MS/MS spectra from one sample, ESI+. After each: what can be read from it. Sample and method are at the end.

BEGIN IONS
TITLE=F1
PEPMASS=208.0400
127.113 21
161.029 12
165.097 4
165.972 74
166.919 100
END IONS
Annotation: Likely inorganic or metal-containing ion. This scan alone may not settle the call. Retention 1372 s.

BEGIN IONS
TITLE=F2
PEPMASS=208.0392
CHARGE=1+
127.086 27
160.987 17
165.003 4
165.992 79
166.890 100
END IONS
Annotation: Likely inorganic or metal-containing ion. This scan alone may not settle the call. Retention 1373 s.

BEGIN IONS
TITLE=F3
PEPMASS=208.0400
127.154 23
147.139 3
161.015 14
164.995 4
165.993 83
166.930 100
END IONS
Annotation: Likely inorganic or metal-containing ion. This scan alone may not settle the call. Retention 1374 s.

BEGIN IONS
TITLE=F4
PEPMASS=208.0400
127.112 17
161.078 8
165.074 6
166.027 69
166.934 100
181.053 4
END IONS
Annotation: Likely inorganic or metal-containing ion. This scan alone may not settle the call. Retention 1376 s.

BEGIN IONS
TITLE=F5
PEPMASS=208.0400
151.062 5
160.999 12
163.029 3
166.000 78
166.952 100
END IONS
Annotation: Likely inorganic or metal-containing ion. This scan alone may not settle the call. Retention 1377 s.

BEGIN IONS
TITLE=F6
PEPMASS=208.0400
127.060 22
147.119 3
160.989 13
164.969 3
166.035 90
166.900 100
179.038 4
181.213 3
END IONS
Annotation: Likely inorganic or metal-containing ion. This scan alone may not settle the call. Retention 1378 s.

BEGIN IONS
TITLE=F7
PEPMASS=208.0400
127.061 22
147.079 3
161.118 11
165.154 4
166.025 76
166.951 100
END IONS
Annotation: Likely inorganic or metal-containing ion. This scan alone may not settle the call. Retention 1379 s.

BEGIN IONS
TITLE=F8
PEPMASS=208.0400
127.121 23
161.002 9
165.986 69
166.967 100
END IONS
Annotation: Likely inorganic or metal-containing ion. This scan alone may not settle the call. Retention 1380 s.

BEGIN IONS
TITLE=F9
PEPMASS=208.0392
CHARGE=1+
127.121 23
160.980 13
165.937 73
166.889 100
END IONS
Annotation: Likely inorganic or metal-containing ion. This scan alone may not settle the call. Retention 1382 s.

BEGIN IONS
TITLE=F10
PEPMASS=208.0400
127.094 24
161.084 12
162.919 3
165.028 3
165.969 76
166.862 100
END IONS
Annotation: Likely inorganic or metal-containing ion. Retention 1383 s.

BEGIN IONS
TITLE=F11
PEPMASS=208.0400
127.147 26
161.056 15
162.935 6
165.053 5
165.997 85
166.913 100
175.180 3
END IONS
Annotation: Likely inorganic or metal-containing ion. This scan alone may not settle the call. Retention 1385 s.

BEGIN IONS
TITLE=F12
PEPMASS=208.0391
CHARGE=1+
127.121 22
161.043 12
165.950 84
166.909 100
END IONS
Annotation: Likely inorganic or metal-containing ion. This scan alone may not settle the call. Retention 1386 s.

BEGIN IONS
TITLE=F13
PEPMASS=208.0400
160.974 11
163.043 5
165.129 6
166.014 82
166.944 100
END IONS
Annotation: Likely inorganic or metal-containing ion. This scan alone may not settle the call. Retention 1388 s.

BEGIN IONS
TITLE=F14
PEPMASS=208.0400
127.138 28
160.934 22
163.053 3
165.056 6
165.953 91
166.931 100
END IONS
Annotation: Likely inorganic or metal-containing ion. This scan alone may not settle the call. Retention 1389 s.

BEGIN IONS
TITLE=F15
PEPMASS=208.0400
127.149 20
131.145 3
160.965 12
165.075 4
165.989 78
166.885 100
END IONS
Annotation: Likely inorganic or metal-containing ion. This scan alone may not settle the call. Retention 1390 s.

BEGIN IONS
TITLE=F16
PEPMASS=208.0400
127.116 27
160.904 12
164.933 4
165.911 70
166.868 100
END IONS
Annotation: Likely inorganic or metal-containing ion. Retention 1391 s.

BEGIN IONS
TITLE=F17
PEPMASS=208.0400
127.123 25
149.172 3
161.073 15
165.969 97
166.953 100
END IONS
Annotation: Likely inorganic or metal-containing ion. This scan alone may not settle the call. Retention 1392 s.

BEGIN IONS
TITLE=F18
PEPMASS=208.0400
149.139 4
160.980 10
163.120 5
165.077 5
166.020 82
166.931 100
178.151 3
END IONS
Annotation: Likely inorganic or metal-containing ion. This scan alone may not settle the call. Retention 1394 s.

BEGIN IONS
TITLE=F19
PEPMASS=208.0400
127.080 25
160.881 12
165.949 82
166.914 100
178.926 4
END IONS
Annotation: Likely inorganic or metal-containing ion. This scan alone may not settle the call. Retention 1395 s.

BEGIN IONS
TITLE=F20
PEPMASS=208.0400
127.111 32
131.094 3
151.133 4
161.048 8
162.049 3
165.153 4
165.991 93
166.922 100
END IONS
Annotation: Likely inorganic or metal-containing ion. This scan alone may not settle the call. Retention 1396 s.

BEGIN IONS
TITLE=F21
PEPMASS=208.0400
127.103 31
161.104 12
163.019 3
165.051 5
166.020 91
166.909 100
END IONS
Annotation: Likely inorganic or metal-containing ion. This scan alone may not settle the call. Retention 1397 s.

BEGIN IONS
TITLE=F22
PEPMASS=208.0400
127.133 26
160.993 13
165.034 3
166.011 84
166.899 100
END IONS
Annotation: Likely inorganic or metal-containing ion. This scan alone may not settle the call. Retention 1398 s.

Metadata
Sample origin: Thalassiosira pseudonana
Mass spectrometer: Thermo Scientific LTQ FT Ultra
Sample: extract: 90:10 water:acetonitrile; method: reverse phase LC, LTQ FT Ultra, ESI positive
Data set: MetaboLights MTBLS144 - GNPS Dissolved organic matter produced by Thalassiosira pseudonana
Tags: Thalassiosira pseudonana
